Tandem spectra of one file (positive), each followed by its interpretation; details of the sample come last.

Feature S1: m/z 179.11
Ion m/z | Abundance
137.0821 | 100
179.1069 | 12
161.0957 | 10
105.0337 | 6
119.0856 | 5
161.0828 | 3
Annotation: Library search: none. No formula scored well. RT 18 s.

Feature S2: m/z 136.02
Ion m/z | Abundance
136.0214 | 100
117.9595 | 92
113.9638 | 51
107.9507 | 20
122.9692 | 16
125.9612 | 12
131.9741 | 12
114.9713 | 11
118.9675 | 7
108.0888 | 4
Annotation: Reads as inorganic or metal-containing ion. RT 32 s.

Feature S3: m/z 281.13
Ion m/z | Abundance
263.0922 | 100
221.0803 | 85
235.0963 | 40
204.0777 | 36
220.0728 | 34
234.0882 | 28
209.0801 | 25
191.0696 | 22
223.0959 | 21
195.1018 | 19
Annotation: Likely calcium adduct ion: CaC13H23NO3+. RT 85 s.

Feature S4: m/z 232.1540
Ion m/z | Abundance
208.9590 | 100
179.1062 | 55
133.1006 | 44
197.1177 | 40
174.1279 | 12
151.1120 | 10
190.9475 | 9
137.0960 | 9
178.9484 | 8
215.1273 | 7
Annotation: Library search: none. No formula scored well. RT 90 s.

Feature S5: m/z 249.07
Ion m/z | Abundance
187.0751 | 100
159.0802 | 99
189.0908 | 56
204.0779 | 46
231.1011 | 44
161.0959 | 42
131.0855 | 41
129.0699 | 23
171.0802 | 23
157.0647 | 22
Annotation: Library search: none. No formula scored well. Small ions: 131.0855 C10H11+, 129.0699 C10H9+. RT 141 s.

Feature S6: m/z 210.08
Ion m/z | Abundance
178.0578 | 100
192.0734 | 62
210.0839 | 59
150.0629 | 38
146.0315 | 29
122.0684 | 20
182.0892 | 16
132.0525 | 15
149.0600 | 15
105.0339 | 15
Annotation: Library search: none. No formula scored well. RT 158 s.

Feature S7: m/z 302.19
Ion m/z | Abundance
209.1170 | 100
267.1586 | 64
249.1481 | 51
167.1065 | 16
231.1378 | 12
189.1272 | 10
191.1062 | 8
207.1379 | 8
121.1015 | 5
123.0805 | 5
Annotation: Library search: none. No formula scored well. Small ions: 123.0805 C8H11O+. RT 158 s.

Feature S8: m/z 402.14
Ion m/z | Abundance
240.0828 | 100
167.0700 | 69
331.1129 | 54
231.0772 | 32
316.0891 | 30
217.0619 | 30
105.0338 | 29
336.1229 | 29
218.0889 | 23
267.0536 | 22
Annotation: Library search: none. No formula scored well. RT 166 s.

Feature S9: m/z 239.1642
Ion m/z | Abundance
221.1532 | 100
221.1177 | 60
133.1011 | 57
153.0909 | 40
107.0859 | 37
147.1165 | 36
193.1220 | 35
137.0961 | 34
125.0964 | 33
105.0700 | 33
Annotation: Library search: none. No formula scored well. Small ions: 147.1165 C11H15+, 137.0961 C9H13O+, 133.1011 C10H13+, 125.0964 C8H13O+, 107.0859 C8H11+, 105.0700 C8H9+. RT 187 s.

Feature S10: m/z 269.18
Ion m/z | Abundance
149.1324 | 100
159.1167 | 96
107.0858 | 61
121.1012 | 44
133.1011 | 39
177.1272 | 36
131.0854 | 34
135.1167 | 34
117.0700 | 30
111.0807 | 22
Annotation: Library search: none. No formula scored well. Small ions: 107.0858 C8H11+. RT 214 s.

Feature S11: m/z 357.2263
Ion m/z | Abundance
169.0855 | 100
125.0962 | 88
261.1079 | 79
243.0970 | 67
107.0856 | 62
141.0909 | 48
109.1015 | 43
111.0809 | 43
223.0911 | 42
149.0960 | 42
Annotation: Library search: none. No formula scored well. Small ions: 149.0960 C10H13O+, 141.0909 C8H13O2+, 125.0962 C8H13O+, 111.0809 C7H11O+, 109.1015 C8H13+, 107.0856 C8H11+. RT 225 s.

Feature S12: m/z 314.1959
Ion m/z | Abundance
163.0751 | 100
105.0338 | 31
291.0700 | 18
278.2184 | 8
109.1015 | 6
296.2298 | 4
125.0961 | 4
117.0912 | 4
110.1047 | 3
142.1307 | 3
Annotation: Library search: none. No formula scored well. Small ions: 109.1015 C8H13+. RT 243 s.

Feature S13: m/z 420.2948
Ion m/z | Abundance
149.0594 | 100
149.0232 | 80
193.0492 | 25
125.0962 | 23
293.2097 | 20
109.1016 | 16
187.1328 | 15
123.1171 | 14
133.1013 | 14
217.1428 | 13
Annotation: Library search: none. No formula scored well. Small ions: 133.1013 C10H13+, 125.0962 C8H13O+, 123.1171 C9H15+, 109.1016 C8H13+. RT 247 s.

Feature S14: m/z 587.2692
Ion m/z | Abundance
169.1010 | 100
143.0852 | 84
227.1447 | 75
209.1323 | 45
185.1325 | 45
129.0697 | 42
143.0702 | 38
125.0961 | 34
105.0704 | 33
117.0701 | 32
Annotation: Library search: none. No formula scored well. Small ions: 169.1010 C13H13+, 143.0852 C11H11+, 143.0702 C7H11O3+, 129.0697 C10H9+, 125.0961 C8H13O+, 117.0701 C9H9+, 105.0704 C8H9+. RT 254 s.

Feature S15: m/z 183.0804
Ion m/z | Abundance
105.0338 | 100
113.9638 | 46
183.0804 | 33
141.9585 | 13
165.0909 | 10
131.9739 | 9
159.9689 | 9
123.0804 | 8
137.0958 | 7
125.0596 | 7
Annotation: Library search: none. No formula scored well. RT 264 s.

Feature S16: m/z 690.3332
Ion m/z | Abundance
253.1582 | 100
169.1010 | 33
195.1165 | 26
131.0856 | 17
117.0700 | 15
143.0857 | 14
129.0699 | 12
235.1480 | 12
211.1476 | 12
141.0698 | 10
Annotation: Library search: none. No formula scored well. Small ions: 169.1010 C13H13+, 143.0857 C11H11+, 141.0698 C11H9+, 131.0856 C10H11+, 129.0699 C10H9+, 117.0700 C9H9+. RT 266 s.

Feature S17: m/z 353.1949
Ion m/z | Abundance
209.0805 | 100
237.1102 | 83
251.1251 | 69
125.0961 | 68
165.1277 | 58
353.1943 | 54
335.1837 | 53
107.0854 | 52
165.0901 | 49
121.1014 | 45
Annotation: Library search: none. No formula scored well. Small ions: 165.1277 C11H17O+, 125.0961 C8H13O+, 107.0854 C8H11+. RT 280 s.

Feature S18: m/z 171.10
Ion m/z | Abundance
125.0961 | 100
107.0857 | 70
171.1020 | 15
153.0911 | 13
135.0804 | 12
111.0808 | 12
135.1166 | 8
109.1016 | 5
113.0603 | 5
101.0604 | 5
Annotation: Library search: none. No formula scored well. Small ions: 125.0961 C8H13O+, 111.0808 C7H11O+, 107.0857 C8H11+. RT 286 s.

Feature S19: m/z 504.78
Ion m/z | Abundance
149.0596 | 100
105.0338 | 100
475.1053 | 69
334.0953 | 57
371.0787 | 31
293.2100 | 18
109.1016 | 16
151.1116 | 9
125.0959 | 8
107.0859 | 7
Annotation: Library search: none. No formula scored well. Small ions: 151.1116 C10H15O+, 125.0959 C8H13O+, 109.1016 C8H13+, 107.0859 C8H11+. RT 293 s.

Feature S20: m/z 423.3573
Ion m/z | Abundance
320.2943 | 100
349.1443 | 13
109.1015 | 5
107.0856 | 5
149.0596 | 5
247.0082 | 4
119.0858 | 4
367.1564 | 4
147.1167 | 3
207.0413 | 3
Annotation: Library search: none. No formula scored well. Small ions: 109.1015 C8H13+. RT 308 s.

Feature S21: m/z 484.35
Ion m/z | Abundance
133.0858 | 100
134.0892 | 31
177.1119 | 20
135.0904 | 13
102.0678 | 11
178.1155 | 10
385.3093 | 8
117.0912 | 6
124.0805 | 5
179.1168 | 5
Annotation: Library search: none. No formula scored well. Small ions: 133.0858 C6H13O3+, 117.0912 C6H13O2+. RT 364 s.

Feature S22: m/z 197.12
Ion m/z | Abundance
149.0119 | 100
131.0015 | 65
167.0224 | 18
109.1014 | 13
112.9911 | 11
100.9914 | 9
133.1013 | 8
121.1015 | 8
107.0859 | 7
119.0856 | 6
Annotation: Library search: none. No formula scored well. RT 375 s.

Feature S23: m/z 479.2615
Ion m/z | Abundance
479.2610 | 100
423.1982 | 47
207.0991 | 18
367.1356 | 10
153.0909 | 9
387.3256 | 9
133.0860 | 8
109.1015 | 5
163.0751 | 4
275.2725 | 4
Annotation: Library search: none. No formula scored well. Small ions: 133.0860 C6H13O3+, 109.1015 C8H13+. RT 394 s.

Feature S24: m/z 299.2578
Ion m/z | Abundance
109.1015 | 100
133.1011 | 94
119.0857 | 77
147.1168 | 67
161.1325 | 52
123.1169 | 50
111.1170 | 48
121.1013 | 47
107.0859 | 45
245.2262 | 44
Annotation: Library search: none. No formula scored well. Small ions: 123.1169 C9H15+, 111.1170 C8H15+, 109.1015 C8H13+. RT 397 s.

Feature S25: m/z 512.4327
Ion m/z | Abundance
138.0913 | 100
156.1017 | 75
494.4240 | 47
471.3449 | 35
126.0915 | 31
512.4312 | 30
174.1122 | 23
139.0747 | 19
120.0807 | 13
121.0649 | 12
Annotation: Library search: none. No formula scored well. Small ions: 156.1017 C8H14NO2+, 138.0913 C8H12NO+, 126.0915 C7H12NO+, 121.0649 C8H9O+, 120.0807 C8H10N+. RT 402 s.

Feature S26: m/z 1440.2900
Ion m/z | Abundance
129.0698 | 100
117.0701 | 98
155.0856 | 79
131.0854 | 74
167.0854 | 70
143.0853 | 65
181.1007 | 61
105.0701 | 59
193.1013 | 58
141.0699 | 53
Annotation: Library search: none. No formula scored well. Small ions: 155.0856 C12H11+, 143.0853 C11H11+, 141.0699 C11H9+, 131.0854 C10H11+, 129.0698 C10H9+, 117.0701 C9H9+, 105.0701 C8H9+. RT 407 s.

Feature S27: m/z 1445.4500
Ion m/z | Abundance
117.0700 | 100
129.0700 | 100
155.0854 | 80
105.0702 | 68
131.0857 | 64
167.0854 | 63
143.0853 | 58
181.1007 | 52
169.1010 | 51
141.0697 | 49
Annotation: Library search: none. No formula scored well. Small ions: 169.1010 C13H13+, 155.0854 C12H11+, 143.0853 C11H11+, 141.0697 C11H9+, 131.0857 C10H11+, 129.0700 C10H9+, 117.0700 C9H9+, 105.0702 C8H9+. RT 457 s.

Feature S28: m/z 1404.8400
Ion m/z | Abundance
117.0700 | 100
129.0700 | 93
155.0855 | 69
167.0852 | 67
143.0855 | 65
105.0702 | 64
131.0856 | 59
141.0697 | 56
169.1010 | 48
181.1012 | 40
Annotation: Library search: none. No formula scored well. Small ions: 169.1010 C13H13+, 155.0855 C12H11+, 143.0855 C11H11+, 141.0697 C11H9+, 131.0856 C10H11+, 129.0700 C10H9+, 117.0700 C9H9+, 105.0702 C8H9+. RT 457 s.

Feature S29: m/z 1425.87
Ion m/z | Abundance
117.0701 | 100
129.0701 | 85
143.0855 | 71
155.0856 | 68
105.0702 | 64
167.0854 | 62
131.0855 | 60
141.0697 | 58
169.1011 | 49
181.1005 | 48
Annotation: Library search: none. No formula scored well. Small ions: 169.1011 C13H13+, 155.0856 C12H11+, 143.0855 C11H11+, 141.0697 C11H9+, 131.0855 C10H11+, 129.0701 C10H9+, 117.0701 C9H9+, 105.0702 C8H9+. RT 458 s.

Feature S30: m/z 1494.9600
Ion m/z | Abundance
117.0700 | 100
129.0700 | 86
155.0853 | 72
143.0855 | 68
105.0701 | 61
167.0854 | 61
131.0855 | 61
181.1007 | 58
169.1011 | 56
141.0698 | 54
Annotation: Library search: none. No formula scored well. Small ions: 169.1011 C13H13+, 155.0853 C12H11+, 143.0855 C11H11+, 141.0698 C11H9+, 131.0855 C10H11+, 129.0700 C10H9+, 117.0700 C9H9+, 105.0701 C8H9+. RT 458 s.

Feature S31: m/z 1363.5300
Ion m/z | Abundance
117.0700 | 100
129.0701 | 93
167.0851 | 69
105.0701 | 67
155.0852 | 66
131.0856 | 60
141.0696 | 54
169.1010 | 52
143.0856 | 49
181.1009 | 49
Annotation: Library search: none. No formula scored well. Small ions: 169.1010 C13H13+, 155.0852 C12H11+, 143.0856 C11H11+, 141.0696 C11H9+, 131.0856 C10H11+, 129.0701 C10H9+, 117.0700 C9H9+, 105.0701 C8H9+. RT 458 s.

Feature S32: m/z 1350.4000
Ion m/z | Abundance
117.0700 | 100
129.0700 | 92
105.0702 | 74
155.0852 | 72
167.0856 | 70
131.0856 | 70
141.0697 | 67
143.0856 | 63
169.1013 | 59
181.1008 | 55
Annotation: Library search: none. No formula scored well. Small ions: 169.1013 C13H13+, 155.0852 C12H11+, 143.0856 C11H11+, 141.0697 C11H9+, 131.0856 C10H11+, 129.0700 C10H9+, 117.0700 C9H9+, 105.0702 C8H9+. RT 458 s.

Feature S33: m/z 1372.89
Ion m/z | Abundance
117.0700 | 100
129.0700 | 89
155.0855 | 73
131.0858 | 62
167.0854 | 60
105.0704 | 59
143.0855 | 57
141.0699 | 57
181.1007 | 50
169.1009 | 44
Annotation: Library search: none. No formula scored well. Small ions: 169.1009 C13H13+, 155.0855 C12H11+, 143.0855 C11H11+, 141.0699 C11H9+, 131.0858 C10H11+, 129.0700 C10H9+, 117.0700 C9H9+, 105.0704 C8H9+. RT 459 s.

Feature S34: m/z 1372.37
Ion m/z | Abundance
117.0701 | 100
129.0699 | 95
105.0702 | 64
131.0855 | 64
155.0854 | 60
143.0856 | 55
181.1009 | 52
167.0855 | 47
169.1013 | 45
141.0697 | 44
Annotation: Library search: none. No formula scored well. Small ions: 169.1013 C13H13+, 155.0854 C12H11+, 143.0856 C11H11+, 141.0697 C11H9+, 131.0855 C10H11+, 129.0699 C10H9+, 117.0701 C9H9+, 105.0702 C8H9+. RT 459 s.

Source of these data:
Listed for the study as a whole: Homo sapiens, Felis catus
Acquired on: qExactive
Study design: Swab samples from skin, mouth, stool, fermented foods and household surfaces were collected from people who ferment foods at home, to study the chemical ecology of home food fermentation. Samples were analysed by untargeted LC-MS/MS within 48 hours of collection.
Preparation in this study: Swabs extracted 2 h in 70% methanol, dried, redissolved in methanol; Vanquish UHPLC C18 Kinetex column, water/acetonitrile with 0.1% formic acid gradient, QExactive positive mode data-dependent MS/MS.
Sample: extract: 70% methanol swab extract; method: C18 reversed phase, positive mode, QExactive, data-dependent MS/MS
Title: Fermentation Festival Samples GNPS
Tags: Fermentation
